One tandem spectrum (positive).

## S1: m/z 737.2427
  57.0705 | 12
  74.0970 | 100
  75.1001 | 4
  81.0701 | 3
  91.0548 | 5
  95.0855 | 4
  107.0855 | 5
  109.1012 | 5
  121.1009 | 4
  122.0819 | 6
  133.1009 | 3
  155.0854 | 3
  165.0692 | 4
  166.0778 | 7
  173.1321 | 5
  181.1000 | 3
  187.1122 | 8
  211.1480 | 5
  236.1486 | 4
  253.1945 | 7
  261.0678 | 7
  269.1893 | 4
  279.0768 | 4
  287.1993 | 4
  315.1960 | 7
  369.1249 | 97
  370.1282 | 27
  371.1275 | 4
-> The ion at 369.1249 would be the monomer if this is a proton-bound dimer. By mass alone: 122.0819 C4H12NO3+, 107.0855 C8H11+, 91.0548 C7H7+, 74.0970 C4H12N+. No formula scored well. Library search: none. RT = 585 s

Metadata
Source given for the study: environmental samples
Mass spectrometer: Q Exactive HF
Study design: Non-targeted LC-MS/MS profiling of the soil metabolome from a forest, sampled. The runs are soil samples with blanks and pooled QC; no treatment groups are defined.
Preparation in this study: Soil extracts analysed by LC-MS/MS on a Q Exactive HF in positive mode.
Setting: forest
Method: positive mode LC-MS/MS, Q Exactive HF
Material: forest soil
Dataset: Tuebingen Forest Soil Meta-Metabolome
Keywords: Soil, Meta-Metabolome
Repository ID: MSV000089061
